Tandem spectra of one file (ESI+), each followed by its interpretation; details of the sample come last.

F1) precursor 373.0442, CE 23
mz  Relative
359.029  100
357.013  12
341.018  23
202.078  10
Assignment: Reads as siloxane background ion. Retention time: 6.7 min.

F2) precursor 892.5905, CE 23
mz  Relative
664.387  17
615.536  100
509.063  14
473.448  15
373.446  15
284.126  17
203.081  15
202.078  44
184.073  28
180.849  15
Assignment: Tentative composition C46H87NO13P+. Likely class: Glycerophospholipids. This ion alone may not settle the call. Retention time: 6.7 min.

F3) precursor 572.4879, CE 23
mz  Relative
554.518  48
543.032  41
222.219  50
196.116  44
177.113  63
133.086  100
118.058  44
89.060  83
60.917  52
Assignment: Tentative composition C33H66NO6+. This scan alone may not settle the call. Retention time: 6.8 min.

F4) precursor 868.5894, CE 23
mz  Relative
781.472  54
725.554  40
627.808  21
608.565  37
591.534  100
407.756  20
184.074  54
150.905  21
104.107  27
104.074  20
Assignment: Tentative composition C44H87NO13P+. This ion alone may not settle the call. Retention time: 6.8 min.

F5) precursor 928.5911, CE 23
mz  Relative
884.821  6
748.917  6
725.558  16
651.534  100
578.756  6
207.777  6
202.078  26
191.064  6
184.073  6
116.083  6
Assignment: Tentative composition C49H87NO13P+. Retention time: 6.7 min.

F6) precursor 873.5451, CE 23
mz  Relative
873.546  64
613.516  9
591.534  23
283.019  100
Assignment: Fragment formulas: 613.516 C38H70NaO4+, 591.534 C38H71O4+, 283.019 C6H13NaO9P+. Likely formula C44H83O13P ([M+Na]+, ion C44H83NaO13P+). Retention time: 6.8 min.

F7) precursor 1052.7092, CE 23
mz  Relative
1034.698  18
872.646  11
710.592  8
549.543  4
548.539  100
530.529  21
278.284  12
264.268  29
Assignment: Precursor loses H2O to 1034.698, C6H12O6 to 872.646. Ion formula C54H102NO18+; adduct and structure open. Much of the strong signal is not assigned to this ion. Retention time: 6.8 min.

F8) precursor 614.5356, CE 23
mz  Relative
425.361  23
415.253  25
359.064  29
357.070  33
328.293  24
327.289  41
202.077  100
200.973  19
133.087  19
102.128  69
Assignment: Tentative composition C36H72NO6+. This scan alone may not settle the call. Retention time: 6.7 min.

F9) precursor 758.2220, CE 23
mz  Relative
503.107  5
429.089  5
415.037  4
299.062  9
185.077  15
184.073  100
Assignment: Reads as siloxane background ion. The spectrum may be mixed. Retention time: 6.8 min.

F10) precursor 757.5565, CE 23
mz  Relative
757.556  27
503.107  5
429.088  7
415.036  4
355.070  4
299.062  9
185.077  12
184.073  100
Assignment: Likely the lipid PC 34:3 (C42H78NO8P, [M+H]+). What was isolated is the M+1 isotope of that ion. Retention time: 6.8 min.

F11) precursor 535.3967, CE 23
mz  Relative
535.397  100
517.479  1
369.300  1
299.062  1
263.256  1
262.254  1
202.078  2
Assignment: Tentative composition C30H56NaO6+. Retention time: 6.8 min.

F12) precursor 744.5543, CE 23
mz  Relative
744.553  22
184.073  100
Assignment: Likely formula C41H78NO8P ([M+H]+, ion C41H79NO8P+). Retention time: 6.8 min.

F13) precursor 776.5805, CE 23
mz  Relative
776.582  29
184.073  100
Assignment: Tentatively the lipid PC 34:1;O (C42H82NO9P, [M+H]+). Retention time: 6.8 min.

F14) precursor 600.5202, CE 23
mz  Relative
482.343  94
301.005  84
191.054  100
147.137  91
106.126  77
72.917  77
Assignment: Tentative composition C35H70NO6+. This scan alone may not settle the call. Much of the strong signal is not assigned to this ion. Retention time: 6.8 min.

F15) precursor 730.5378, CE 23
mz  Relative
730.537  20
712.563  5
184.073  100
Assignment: Likely formula C40H76NO8P ([M+H]+, ion C40H77NO8P+). Retention time: 6.8 min.

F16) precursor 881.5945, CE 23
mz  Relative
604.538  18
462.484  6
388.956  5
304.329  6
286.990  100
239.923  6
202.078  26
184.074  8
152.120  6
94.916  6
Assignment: Tentative composition C45H87NO13P+. What was isolated is the M+1 isotope of that ion. Retention time: 6.7 min.

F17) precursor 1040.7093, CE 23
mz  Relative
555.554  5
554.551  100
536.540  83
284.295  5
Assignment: Ion formula C53H102NO18+; adduct and structure open. Much of the strong signal is not assigned to this ion. Retention time: 6.7 min.

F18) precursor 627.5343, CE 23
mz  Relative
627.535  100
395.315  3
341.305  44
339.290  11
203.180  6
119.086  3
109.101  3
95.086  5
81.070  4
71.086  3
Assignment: Tentative composition C41H71O4+. Retention time: 6.8 min.

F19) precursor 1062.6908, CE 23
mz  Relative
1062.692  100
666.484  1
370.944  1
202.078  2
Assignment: [M+Na]+ of C53H101NO18; a weak lead is iGb3Cer d18:0/17:0, CCCCCCCCCCCCCCCCC(=O)NC(COC1OC(CO)C(OC2OC(CO)C(O)C(OC3OC(CO)C(O)C(O)C3O)C2O)C(O)C1O)C(O)CCCCCCCCCCCCCCC or something close to it. This ion alone may not settle the call. Retention time: 6.8 min.

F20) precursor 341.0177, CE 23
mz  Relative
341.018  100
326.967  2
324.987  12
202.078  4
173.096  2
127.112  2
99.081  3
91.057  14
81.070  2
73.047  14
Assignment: Formula: undetermined. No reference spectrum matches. Retention time: 6.7 min.

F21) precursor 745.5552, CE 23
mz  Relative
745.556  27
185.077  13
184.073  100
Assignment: Tentative composition C41H79NO8P+. Retention time: 6.8 min.

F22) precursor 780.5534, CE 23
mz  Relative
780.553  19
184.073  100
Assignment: Likely formula C44H78NO8P ([M+H]+, ion C44H79NO8P+). This scan alone may not settle the call. Retention time: 6.8 min.

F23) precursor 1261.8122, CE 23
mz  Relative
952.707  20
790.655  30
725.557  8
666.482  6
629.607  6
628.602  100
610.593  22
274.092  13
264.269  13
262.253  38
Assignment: Ion formula C65H117N2O21+; adduct and structure open. Much of the strong signal is not assigned to this ion. Retention time: 6.9 min.

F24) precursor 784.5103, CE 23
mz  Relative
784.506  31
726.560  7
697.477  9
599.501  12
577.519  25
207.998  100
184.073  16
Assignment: Assigned ions: 697.477 C37H71NaO8P+, 599.501 C37H68NaO4+, 577.519 C37H69O4+, 207.998 C3H8NNaO6P+. Likely formula C40H76NO10P ([M+Na]+, ion C40H76NNaO10P+). Retention time: 6.9 min.

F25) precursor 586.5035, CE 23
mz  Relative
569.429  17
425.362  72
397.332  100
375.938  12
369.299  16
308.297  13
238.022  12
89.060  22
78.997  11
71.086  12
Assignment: Tentative composition C34H68NO6+. Retention time: 6.8 min.

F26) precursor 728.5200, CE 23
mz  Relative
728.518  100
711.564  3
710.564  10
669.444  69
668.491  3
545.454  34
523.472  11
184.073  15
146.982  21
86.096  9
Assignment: Tentative composition C38H76NNaO8P+. This scan alone may not settle the call. Retention time: 6.9 min.

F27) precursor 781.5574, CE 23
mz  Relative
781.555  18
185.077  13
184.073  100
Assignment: Tentatively the lipid PC 36:5 (C44H78NO8P, [M+H]+). What was isolated is the M+1 isotope of that ion. Retention time: 6.8 min.

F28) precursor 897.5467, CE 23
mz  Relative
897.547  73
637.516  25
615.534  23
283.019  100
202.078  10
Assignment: Likely formula C46H83O13P ([M+Na]+, ion C46H83NaO13P+). Retention time: 6.8 min.

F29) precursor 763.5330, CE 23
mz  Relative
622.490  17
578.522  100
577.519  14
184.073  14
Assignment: Ion formula C40H77NO10P+; adduct and structure open. What was isolated is the M+1 isotope of that ion. Retention time: 6.8 min.

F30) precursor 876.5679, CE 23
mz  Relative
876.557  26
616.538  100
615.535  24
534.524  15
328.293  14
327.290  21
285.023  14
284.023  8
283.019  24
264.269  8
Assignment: Tentative composition C46H84O13P+. What was isolated is the M+1 isotope of that ion. Retention time: 6.8 min.

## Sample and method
Organism: Homo sapiens
MS platform: Thermo Orbitrap Exploris 240
Preparation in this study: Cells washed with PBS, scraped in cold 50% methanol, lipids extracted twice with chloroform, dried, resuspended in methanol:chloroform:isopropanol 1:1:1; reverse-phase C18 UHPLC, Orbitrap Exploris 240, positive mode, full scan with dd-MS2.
Sample: strain: HFF-hTERT fibroblasts; material: cultured fibroblast cells; treatment: HCMV infection (TB40/E-GFP); time: 24 hours post infection; sample source: Primary human fibroblast cells (HFF)
Title: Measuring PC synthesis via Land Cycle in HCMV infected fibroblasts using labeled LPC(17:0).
